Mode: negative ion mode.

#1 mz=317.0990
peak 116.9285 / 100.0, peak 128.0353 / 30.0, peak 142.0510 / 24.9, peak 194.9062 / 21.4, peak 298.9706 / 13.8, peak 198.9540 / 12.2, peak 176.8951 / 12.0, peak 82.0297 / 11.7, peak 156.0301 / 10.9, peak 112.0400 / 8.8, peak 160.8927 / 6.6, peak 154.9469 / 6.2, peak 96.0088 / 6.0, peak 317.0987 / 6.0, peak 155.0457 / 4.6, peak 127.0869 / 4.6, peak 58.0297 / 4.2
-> Composition C12H17N2O8-; not identified further. This scan alone may not settle the call. Some main peaks are unassigned, so the spectrum may be mixed. The spectrum may be mixed. tR 413 s. CE 40.

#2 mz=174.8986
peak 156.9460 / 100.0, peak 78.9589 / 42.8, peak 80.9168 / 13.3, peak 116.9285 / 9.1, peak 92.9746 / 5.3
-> Reads as inorganic or metal-containing ion. (p = 0.80) The spectrum may be mixed. tR 413 s. CE 40.

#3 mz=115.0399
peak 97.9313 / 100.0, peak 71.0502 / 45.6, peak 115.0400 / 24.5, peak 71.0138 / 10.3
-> Likely formula C5H8O3 ([M-H]-, ion C5H7O3-). The spectrum may be mixed. tR 413 s. CE 40.

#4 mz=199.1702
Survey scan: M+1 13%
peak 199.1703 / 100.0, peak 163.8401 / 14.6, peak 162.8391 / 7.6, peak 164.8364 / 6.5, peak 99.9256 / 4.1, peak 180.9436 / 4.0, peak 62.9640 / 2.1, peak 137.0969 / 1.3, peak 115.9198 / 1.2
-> Ion formula probably C12H23O2-. tR 413 s. CE 40.

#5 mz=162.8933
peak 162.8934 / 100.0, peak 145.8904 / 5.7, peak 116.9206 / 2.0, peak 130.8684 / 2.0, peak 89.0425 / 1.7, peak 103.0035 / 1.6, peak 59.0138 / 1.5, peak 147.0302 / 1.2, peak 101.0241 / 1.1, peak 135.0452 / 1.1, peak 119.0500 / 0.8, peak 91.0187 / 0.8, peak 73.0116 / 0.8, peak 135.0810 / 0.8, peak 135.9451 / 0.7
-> No confident match or formula. tR 413 s. CE 40.

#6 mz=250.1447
peak 250.1448 / 100.0 "C14H20NO3- (precursor)", peak 178.0507 / 12.0 "C9H8NO3- loss of C5H12", peak 179.0589 / 4.6 "C9H9NO3-•", peak 198.0607 / 4.5, peak 231.0788 / 4.1, peak 234.1135 / 3.9 "C13H16NO3- loss of CH4", peak 168.0492 / 2.8, peak 218.1179 / 2.7 "C13H16NO2- loss of CH4O", peak 182.1855 / 2.2, peak 58.0030 / 2.0, peak 97.9970 / 1.7
-> Likely formula C14H21NO3 ([M-H]-, ion C14H20NO3-). This scan alone may not settle the call. (p = 0.73). tR 414 s. CE 40.
Structure candidates for C14H21NO3 [M-H]-, most likely first: 2-nitro-4-(2,4,4-trimethylpentan-2-yl)phenol, CC(C)(C)CC(C)(C)c1ccc(O)c([N+](=O)[O-])c1 (14%) | none of these (86%)

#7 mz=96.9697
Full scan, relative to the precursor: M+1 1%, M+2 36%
peak 60.9930 / 100.0 "CHO3- loss of HCl", peak 78.9589 / 75.8 "CClO2- loss of H2O", peak 78.9667 / 64.7, peak 77.8861 / 12.2
-> [M-H]- of CH3ClO3; best candidate, uncertain: chloromethanetriol, OC(O)(O)Cl. (p = 0.56). tR 414 s. CE 40.
Structure candidates, most likely first: chloromethanetriol, OC(O)(O)Cl as [M-H]- (56%) | Carbonic acid, O=C(O)O as [M+Cl]- (15%) | none of these (29%)

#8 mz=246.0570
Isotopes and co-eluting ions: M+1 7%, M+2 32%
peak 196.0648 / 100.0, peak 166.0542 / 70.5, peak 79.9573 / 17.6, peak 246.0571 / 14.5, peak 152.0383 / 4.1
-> Tentative formulas, best first: C6H17NO5PS- (score 0.17, explains 80%); C7H17ClNO4S- (score 0.15, explains 75%). tR 414 s. CE 40.

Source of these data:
MS platform: Thermo Q Exactive HF-X Orbitrap
Method: data-dependent MS/MS, negative mode
Run type: pooled QC
This injection: material: Brain; chromatography: HILIC; SeQuant ZIC- pHILIC (150 x 2.1mm,5um)
Dataset: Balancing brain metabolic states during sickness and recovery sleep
